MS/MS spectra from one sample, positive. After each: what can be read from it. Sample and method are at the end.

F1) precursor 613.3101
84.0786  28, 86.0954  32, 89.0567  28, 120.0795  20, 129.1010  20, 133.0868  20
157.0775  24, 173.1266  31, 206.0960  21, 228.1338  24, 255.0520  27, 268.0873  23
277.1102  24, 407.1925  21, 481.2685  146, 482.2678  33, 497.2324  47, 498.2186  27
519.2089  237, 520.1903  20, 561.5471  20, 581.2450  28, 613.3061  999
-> Fragments with one fitting formula: 120.0795 C8H10N+, 86.0954 C5H12N+. Formula: undetermined. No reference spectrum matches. It comes off at 3.1 min.

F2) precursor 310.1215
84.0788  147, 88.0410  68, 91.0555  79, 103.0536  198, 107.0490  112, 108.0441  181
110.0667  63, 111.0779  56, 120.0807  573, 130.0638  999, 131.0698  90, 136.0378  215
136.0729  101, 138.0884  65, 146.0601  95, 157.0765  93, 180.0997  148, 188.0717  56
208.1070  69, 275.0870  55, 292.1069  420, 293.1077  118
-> Neutral losses: H2O to 292.1069. Main product ions: 292.1069 C17H14N3O2+, 130.0638 C9H8N+, 120.0807 C8H10N+. Likely formula C17H15N3O3 ([M+H]+, ion C17H16N3O3+). (p = 0.72). It comes off at 3.2 min.

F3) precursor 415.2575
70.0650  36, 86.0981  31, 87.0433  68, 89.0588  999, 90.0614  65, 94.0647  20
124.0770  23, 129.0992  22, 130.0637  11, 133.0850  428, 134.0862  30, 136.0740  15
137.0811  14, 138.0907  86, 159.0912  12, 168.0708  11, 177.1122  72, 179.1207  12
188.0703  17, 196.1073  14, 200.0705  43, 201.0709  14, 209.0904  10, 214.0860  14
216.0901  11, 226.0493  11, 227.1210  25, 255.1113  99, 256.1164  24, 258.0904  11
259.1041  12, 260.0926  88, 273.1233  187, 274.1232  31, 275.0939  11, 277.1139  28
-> Tentatively Nonaethylene glycol, OCCOCCOCCOCCOCCOCCOCCOCCOCCO or a related isomer (C18H38O10, [M+H]+). Another ion of the same compound would help confirm this. (p = 0.50). It comes off at 3.0 min.

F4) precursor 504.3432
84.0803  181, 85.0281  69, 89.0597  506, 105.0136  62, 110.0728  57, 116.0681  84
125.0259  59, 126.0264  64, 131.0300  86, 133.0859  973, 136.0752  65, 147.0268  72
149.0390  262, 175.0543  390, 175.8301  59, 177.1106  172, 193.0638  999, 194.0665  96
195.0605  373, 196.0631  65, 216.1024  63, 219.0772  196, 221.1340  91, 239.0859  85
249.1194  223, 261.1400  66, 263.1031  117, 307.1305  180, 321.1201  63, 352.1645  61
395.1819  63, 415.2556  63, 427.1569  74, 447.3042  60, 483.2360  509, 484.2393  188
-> Fragments with one fitting formula: 89.0597 C4H9O2+, 85.0281 C4H5O2+, 84.0803 C5H10N+. Formula: undetermined. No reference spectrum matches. It comes off at 3.1 min.

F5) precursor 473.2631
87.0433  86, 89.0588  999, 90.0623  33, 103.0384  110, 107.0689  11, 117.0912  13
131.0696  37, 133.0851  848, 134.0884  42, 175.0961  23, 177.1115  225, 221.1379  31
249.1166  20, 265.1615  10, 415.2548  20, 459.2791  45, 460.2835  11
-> Peaks explained: 177.1115 C8H17O4+, 133.0851 C6H13O3+, 89.0588 C4H9O2+. Likely formula C20H40O12 ([M+H]+, ion C20H41O12+). (p = 0.88). It comes off at 3.1 min.

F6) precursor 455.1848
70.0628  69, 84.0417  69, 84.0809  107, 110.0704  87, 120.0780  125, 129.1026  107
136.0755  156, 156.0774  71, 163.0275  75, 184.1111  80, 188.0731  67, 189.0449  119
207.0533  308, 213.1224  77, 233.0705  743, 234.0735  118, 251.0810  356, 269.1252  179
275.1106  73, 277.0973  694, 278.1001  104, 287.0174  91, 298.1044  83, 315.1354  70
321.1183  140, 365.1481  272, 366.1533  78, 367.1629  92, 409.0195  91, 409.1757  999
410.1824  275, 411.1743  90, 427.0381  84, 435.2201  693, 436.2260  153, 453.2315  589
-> Fragments with one fitting formula: 136.0755 C8H10NO+, 110.0704 C5H8N3+, 84.0809 C5H10N+. Formula: undetermined. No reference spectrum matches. It comes off at 2.9 min.

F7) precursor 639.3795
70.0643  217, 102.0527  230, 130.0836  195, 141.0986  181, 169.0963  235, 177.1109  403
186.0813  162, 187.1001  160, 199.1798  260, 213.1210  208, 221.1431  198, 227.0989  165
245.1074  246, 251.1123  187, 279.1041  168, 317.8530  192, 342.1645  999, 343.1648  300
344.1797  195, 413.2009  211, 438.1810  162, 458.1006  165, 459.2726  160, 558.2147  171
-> Likely formula C30H50N6O9 ([M+H]+, ion C30H51N6O9+). This scan alone may not settle the call. (p = 0.77). It comes off at 3.0 min.

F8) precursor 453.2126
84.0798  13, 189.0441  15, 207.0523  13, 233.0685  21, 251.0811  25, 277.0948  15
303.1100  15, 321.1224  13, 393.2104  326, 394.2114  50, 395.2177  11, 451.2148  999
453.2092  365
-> Ion formula probably C18H38KO10+. Another ion of the same compound would help confirm this. Some main peaks are unassigned, so the spectrum may be mixed. It comes off at 3.0 min.

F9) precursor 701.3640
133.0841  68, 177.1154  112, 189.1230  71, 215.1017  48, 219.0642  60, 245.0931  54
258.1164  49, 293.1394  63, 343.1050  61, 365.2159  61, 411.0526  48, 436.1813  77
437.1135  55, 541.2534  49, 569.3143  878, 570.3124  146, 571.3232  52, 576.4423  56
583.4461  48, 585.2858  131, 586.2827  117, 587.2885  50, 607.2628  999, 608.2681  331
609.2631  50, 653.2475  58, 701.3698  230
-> Tentative formulas, best first: C37H51F2N4O5S+ (93% of fragment height). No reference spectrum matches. It comes off at 3.3 min.

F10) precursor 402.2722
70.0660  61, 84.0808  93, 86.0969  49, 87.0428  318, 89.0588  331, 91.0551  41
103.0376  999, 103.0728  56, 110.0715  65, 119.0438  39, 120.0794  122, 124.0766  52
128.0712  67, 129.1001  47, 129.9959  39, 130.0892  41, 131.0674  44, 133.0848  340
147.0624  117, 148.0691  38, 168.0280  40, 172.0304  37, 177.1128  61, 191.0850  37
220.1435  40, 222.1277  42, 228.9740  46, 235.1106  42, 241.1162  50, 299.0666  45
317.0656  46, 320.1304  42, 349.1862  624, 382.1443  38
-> Fragments with one fitting formula: 103.0376 C4H7O3+, 89.0588 C4H9O2+, 87.0428 C4H7O2+. Formula: undetermined. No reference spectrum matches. It comes off at 2.9 min.

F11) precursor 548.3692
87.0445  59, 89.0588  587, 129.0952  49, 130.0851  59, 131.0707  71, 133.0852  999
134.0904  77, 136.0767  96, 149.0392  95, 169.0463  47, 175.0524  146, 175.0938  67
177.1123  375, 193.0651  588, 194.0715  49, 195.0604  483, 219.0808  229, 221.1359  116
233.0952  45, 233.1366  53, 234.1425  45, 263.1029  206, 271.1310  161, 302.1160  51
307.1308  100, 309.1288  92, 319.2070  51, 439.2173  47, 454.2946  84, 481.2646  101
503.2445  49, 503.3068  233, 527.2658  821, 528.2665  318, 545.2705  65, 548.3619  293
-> Fragments with one fitting formula: 133.0852 C6H13O3+, 89.0588 C4H9O2+. Formula: undetermined. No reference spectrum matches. It comes off at 3.2 min.

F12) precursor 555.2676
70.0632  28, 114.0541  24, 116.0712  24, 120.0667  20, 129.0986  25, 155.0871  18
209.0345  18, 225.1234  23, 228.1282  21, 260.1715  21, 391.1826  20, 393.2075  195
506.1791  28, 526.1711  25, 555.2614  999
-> Neutral losses: C6H10O5 to 393.2075. Fragments with one fitting formula: 114.0541 C5H8NO2+. Formula: undetermined. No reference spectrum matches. It comes off at 2.8 min.

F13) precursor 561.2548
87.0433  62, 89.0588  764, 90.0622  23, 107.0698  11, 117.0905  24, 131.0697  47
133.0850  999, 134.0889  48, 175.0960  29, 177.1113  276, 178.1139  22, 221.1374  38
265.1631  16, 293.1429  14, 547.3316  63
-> Fragments with one fitting formula: 133.0850 C6H13O3+, 89.0588 C4H9O2+, 87.0433 C4H7O2+. Formula: undetermined. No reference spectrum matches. It comes off at 3.3 min.

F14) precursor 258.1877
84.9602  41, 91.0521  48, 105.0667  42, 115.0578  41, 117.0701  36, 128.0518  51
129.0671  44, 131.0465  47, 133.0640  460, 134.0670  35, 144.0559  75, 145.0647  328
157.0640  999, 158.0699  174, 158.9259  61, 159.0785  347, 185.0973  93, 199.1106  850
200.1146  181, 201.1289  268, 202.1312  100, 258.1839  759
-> Neutral losses: C3H9N to 199.1106. Tentative formulas, best first: C17H24NO+ (36% of fragment height). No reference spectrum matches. It comes off at 3.1 min.

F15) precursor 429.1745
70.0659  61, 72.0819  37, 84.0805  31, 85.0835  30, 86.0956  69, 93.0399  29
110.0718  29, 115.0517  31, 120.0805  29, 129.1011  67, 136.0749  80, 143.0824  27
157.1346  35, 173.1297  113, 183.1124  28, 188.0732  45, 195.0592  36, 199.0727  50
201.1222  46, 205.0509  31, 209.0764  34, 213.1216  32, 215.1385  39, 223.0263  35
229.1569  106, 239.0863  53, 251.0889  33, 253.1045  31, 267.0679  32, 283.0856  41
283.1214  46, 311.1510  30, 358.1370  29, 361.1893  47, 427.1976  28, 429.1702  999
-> Fragments with one fitting formula: 136.0749 C8H10NO+, 86.0956 C5H12N+, 84.0805 C5H10N+. Formula: undetermined. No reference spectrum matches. It comes off at 2.9 min.

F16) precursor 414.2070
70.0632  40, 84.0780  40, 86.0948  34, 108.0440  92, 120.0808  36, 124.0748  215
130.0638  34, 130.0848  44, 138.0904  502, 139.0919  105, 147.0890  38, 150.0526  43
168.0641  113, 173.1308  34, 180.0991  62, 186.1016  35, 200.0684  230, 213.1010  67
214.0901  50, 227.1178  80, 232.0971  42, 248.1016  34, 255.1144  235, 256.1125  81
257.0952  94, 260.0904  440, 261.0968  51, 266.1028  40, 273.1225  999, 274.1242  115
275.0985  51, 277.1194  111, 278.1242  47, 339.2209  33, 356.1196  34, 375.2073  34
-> Fragments with one fitting formula: 138.0904 C8H12NO+, 124.0748 C7H10NO+, 108.0440 C6H6NO+. Formula: undetermined. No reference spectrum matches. It comes off at 3.2 min.

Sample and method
Organism: Homo sapiens
Mass spectrometer: maXis
Preparation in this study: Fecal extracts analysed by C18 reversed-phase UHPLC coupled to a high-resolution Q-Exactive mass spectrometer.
Material: feces
Clinical group: ulcerative colitis
Study: IBD Severity Part 2 Human Samples
Repository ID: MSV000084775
